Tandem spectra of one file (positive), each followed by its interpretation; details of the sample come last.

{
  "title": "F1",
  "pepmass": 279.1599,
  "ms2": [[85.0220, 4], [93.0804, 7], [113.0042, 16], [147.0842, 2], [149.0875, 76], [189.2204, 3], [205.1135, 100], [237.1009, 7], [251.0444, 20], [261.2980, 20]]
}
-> Best ion formula, uncertain: C16H23O4+. This scan alone may not settle the call. Some main peaks are unassigned, so the spectrum may be mixed. tR 0.3 min.

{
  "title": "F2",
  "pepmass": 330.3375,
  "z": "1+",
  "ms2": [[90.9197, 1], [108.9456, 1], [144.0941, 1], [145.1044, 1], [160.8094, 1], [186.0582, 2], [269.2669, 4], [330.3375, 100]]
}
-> Best ion formula, uncertain: C20H44NO2+. This scan alone may not settle the call. tR 0.2 min.

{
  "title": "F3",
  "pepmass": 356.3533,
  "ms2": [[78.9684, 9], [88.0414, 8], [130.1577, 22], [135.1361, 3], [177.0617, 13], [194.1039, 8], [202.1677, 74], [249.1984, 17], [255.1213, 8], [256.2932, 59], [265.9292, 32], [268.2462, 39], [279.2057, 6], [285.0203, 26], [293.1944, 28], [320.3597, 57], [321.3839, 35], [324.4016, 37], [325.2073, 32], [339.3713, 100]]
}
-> Best ion formula, uncertain: C22H46NO2+. Some main peaks are unassigned, so the spectrum may be mixed. tR 0.2 min.

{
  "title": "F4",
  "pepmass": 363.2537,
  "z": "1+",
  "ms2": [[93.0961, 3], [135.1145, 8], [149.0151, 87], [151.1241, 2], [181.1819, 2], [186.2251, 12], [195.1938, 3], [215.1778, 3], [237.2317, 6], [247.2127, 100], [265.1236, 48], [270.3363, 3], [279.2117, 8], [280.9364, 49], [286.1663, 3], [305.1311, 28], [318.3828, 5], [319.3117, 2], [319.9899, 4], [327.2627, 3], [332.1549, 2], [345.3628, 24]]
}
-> Best ion formula, uncertain: C22H35O4+. This scan alone may not settle the call. Some main peaks are unassigned, so the spectrum may be mixed. tR 0.4 min.

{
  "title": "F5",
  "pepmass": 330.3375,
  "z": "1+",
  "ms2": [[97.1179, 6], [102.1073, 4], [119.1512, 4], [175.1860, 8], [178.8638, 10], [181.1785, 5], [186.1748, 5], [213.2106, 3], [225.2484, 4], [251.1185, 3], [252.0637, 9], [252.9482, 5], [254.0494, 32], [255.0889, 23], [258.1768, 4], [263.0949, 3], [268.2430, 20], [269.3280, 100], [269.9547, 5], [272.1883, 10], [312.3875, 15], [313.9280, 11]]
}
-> Best ion formula, uncertain: C20H44NO2+. Some main peaks are unassigned, so the spectrum may be mixed. tR 0.3 min.

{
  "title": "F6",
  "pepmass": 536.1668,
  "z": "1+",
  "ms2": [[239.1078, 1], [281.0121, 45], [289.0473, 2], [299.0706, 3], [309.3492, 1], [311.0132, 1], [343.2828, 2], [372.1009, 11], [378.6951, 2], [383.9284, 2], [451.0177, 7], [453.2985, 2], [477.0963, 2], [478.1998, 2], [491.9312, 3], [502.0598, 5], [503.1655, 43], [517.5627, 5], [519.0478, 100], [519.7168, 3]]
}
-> Likely siloxane background ion. This scan alone may not settle the call. tR 0.2 min.

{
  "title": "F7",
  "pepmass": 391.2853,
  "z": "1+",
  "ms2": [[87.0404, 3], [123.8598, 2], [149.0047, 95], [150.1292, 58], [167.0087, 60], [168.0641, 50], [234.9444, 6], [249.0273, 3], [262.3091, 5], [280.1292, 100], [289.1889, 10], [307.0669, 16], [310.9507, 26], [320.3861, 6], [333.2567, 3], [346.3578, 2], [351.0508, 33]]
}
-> Best ion formula, uncertain: C24H39O4+. This scan alone may not settle the call. Some main peaks are unassigned, so the spectrum may be mixed. tR 0.4 min.

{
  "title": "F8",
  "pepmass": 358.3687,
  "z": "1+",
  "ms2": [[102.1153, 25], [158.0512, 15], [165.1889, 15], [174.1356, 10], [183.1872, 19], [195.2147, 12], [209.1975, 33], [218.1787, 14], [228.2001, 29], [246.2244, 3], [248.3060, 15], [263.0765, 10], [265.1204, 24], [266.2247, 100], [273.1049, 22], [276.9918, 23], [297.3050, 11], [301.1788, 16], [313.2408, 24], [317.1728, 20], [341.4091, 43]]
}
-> Best ion formula, uncertain: C22H48NO2+. Some main peaks are unassigned, so the spectrum may be mixed. tR 0.3 min.

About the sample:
Source: Homo sapiens
Instrument: LTQ Orbitrap Velos
Study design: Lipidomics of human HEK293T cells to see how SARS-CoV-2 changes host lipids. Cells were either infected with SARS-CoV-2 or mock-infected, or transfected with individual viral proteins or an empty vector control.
Run details: material: cells; strain: HEK293T; time: 48 h
Title: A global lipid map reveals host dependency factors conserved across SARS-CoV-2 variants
